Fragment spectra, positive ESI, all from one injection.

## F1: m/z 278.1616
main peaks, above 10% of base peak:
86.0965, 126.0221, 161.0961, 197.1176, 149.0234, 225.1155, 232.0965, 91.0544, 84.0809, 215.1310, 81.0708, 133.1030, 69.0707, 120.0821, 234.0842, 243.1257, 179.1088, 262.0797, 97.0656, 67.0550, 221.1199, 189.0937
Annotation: Composition C12H24NO6+; not identified further. This scan alone may not settle the call. (p = 0.94). Elutes at 2.7 min.
Peaks: 67.0550 C5H7+ | 69.0707 C5H9+ | 81.0708 C6H9+ | 91.0544 C7H7+ | 97.0656 C6H9O+ | 149.0234 C8H5O3+ | 161.0961 C11H13O+ | 197.1176 C11H17O3+

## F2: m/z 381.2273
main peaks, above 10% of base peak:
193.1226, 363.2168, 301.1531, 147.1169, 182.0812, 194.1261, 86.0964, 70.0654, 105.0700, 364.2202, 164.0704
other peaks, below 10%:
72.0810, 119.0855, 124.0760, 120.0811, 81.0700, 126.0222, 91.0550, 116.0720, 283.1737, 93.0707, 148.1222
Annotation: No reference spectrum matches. No confident formula. Mass differences fit H2O to 363.2168. Small ions: 147.1169 C11H15+, 120.0811 C8H10N+, 119.0855 C9H11+, 105.0700 C8H9+, 91.0550 C7H7+, 86.0964 C5H12N+, 81.0700 C6H9+, 72.0810 C4H10N+, 70.0654 C4H8N+. Commonly read as 86.0964 (leucine or isoleucine immonium), 70.0654 (proline immonium), though other structures fit. Elutes at 2.7 min.

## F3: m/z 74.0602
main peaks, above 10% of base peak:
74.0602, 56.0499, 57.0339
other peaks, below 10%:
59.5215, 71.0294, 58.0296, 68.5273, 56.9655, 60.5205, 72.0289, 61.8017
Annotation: C3H8NO+; most likely C3H7NO as [M+H]+. No structure assigned. (p = 0.99). Elutes at 2.7 min.
Peaks: 56.0499 C3H6N+ | 57.0339 C3H5O+ | 58.0296 C2H4NO+ | 74.0602 C3H8NO+ (precursor)
Chance of each structure for C3H7NO [M+H]+: 27% Aminoacetone, CC(=O)CN | 4% Propanamide, CCC(N)=O | 3% 3-Aminopropanal, NCCC=O | 66% something else

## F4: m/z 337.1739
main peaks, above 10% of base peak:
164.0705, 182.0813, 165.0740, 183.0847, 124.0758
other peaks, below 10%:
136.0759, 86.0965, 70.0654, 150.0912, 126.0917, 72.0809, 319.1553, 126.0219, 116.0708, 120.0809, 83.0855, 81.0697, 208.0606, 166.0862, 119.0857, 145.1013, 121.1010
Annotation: C17H25N2O5+; most likely C17H24N2O5 as [M+H]+. No structure assigned. This scan alone may not settle the call. (p = 0.78). Elutes at 2.7 min.
Peaks: 86.0965 C5H12N+ | 124.0758 C7H10NO+ | 136.0759 C8H10NO+ | 164.0705 C9H10NO2+ | 182.0813 C9H12NO3+

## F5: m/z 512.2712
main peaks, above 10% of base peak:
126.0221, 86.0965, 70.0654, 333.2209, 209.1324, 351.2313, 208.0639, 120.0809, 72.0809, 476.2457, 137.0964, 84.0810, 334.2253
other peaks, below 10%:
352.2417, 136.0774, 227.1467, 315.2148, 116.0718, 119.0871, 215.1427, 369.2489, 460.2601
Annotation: Best ion formula, uncertain: C26H42NO7S+. This scan alone may not settle the call. (p = 0.80). Elutes at 2.7 min.
Peaks: 70.0654 C4H8N+ | 72.0809 C4H10N+ | 84.0810 C5H10N+ | 86.0965 C5H12N+ | 116.0718 C5H10NO2+ | 120.0809 C8H10N+ | 126.0221 C2H8NO3S+ | 137.0964 C9H13O+ | 208.0639 C7H14NO4S+ | 209.1324 C16H17+ | 215.1427 C15H19O+ | 227.1467 C13H23OS+ | 333.2209 C24H29O+ | 351.2313 C24H31O2+ | 476.2457 C26H38NO5S+

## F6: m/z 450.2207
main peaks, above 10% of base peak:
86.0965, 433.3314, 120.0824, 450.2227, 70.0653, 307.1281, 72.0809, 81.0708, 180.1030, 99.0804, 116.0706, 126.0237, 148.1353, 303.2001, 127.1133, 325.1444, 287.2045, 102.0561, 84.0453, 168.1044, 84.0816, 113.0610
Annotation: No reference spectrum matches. No confident formula. Small ions: 116.0706 C5H10NO2+, 113.0610 C6H9O2+, 102.0561 C4H8NO2+, 86.0965 C5H12N+, 84.0816 C5H10N+, 84.0453 C4H6NO+, 81.0708 C6H9+, 72.0809 C4H10N+, 70.0653 C4H8N+. Commonly read as 86.0965 (leucine or isoleucine immonium), 70.0653 (proline immonium), though other structures fit. Elutes at 2.7 min.

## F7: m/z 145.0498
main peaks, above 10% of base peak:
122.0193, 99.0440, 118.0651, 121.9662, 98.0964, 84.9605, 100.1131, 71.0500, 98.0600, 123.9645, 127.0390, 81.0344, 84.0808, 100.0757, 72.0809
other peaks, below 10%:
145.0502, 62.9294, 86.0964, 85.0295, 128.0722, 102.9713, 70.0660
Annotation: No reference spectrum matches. No confident formula. Mass differences fit H2O to 127.0390, CH2O2 to 99.0440, CH2O2 + H2O to 81.0344, C2H2O3 to 71.0500. Small ions: 85.0295 C4H5O2+, 81.0344 C5H5O+, 71.0500 C4H7O+. Elutes at 2.7 min.

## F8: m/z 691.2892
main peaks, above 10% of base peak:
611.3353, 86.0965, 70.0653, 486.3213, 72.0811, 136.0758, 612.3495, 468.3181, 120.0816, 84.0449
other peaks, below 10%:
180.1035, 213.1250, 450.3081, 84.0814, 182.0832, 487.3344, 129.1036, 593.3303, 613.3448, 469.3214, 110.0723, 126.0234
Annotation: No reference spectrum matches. Ranked ion formulas (unconfirmed): C37H48N4O3PS2+ (score 0.09, explains 100%). Mass differences fit SO3 to 611.3353. Small ions: 129.1036 C6H13N2O+, 120.0816 C8H10N+, 86.0965 C5H12N+, 84.0814 C5H10N+, 84.0449 C4H6NO+, 72.0811 C4H10N+, 70.0653 C4H8N+. Commonly read as 120.0816 (phenylalanine immonium), 86.0965 (leucine or isoleucine immonium), 70.0653 (proline immonium), though other structures fit. Elutes at 2.7 min.

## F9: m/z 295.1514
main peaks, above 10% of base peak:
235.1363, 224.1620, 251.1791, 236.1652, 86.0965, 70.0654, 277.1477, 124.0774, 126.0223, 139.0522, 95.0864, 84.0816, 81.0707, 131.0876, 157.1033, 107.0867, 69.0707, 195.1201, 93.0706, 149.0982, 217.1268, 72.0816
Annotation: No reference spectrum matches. No confident formula. Small ions: 107.0867 C8H11+, 95.0864 C7H11+, 93.0706 C7H9+, 86.0965 C5H12N+, 84.0816 C5H10N+, 81.0707 C6H9+, 72.0816 C4H10N+, 70.0654 C4H8N+, 69.0707 C5H9+. Commonly read as 86.0965 (leucine or isoleucine immonium), 84.0816 (lysine or pipecolate immonium), 70.0654 (proline immonium), though other structures fit. Elutes at 2.7 min.

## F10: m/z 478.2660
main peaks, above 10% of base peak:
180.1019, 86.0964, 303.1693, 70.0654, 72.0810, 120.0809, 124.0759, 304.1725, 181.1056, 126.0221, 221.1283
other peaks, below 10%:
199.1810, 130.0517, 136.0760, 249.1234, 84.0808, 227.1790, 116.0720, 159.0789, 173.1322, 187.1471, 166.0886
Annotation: Tentatively CC(CCC(=O)NCCS(=O)(=O)O)C1CCC2C3C(O)CC4CC(=O)CCC4(C)C3CC(O)C12C or a related isomer (C26H43NO7S, [M+H-2H2O]+). This scan alone may not settle the call. (p = 0.50). Elutes at 2.7 min.
Peaks: 70.0654 C4H8N+ | 72.0810 C4H10N+ | 84.0808 C5H10N+ | 86.0964 C5H12N+ | 116.0720 C5H10NO2+ | 120.0809 C8H10N+ | 124.0759 C7H10NO+ | 126.0221 C2H8NO3S+ | 136.0760 C8H10NO+ | 173.1322 C13H17+ | 180.1019 C10H14NO2+ | 187.1471 C14H19+ | 227.1790 C17H23+

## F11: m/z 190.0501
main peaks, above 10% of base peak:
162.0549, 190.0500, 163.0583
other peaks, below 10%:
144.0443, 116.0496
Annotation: [M+H]+ of C10H7NO3, probably Kynurenic acid, O=C(O)c1cc(=O)c2ccccc2[nH]1. Likely class: Quinolines and derivatives. (p = 0.79). Elutes at 2.7 min.
Peaks: 162.0549 C9H8NO2+ | 190.0500 C10H8NO3+ (precursor)
Chance of each structure for C10H7NO3 [M+H]+: 79% Kynurenic acid, O=C(O)c1cc(=O)c2ccccc2[nH]1 | 5% 8-hydroxy-2-quinolinecarboxylic acid, O=C(O)c1ccc2cccc(O)c2n1 | 16% something else

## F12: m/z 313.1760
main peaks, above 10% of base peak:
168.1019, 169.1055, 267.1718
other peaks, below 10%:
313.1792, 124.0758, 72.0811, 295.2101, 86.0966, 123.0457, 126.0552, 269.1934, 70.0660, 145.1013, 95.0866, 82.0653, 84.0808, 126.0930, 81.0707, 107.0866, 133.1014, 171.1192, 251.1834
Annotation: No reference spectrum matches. Ranked ion formulas (unconfirmed): C15H25N2O5+ (score 0.64, explains 74%). The first would be C15H24N2O5 as [M+H]+. Under C15H25N2O5+: fragments: 267.1718 C14H23N2O3+, 168.1019 C9H14NO2+, 126.0552 C6H8NO2+, 124.0758 C7H10NO+, 86.0966 C5H12N+, 72.0811 C4H10N+. Mass differences fit CH2O2 to 267.1718. Elutes at 2.8 min.

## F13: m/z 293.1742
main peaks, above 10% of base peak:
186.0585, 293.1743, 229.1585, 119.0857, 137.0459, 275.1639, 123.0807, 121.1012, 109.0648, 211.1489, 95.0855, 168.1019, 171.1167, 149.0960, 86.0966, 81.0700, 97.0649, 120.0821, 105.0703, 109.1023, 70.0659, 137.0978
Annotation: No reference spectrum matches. No confident formula. Mass differences fit H2O to 275.1639, CH2O2 + H2O to 229.1585. Small ions: 121.1012 C9H13+, 119.0857 C9H11+, 109.1023 C8H13+, 105.0703 C8H9+, 95.0855 C7H11+, 86.0966 C5H12N+, 81.0700 C6H9+, 70.0659 C4H8N+. Commonly read as 86.0966 (leucine or isoleucine immonium), though other structures fit. Elutes at 2.8 min.

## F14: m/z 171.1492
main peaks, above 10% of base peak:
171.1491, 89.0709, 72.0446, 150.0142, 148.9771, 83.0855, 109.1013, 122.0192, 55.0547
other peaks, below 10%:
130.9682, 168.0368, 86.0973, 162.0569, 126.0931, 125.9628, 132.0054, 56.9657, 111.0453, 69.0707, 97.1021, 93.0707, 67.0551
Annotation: [M+H]+ of C9H18N2O; best candidate, uncertain: 3-Cyclohexyl-1,1-dimethylurea, CN(C)C(=O)NC1CCCCC1. (p = 0.61). Elutes at 2.8 min.
Peaks: 55.0547 C4H7+ | 67.0551 C5H7+ | 69.0707 C5H9+ | 72.0446 C3H6NO+ | 83.0855 C6H11+ | 86.0973 C5H12N+ | 89.0709 C3H9N2O+ | 93.0707 C7H9+ | 97.1021 C7H13+ | 109.1013 C8H13+ | 171.1491 C9H19N2O+ (precursor)
Chance of each structure for C9H18N2O [M+H]+: 61% 3-Cyclohexyl-1,1-dimethylurea, CN(C)C(=O)NC1CCCCC1 | 39% something else

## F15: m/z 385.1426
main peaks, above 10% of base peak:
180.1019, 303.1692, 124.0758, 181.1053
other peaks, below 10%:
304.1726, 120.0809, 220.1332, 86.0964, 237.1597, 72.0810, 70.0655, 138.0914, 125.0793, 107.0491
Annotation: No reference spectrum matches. Ranked ion formulas (unconfirmed): C17H25N2O6S+ (score 0.19, explains 90%). Elutes at 2.8 min.

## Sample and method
Source: Mus musculus
Acquired on: Q-Exactive
Preparation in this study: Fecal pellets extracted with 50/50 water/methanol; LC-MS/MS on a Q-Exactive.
This injection: treatment: intermittent hypoxia (IHH); time: collection 15; medium: high-fat diet; material: feces; setting: In chamber; latitude and longitude as deposited: 32.84 N, 117.26 W; genotype: LDLR knockout; dose: 8 weeks; extract: 50/50 water/methanol; cage: 2
Study: Mouse Fecal Metabolites
Keywords: Mouse, Fecal, Feces
Accession: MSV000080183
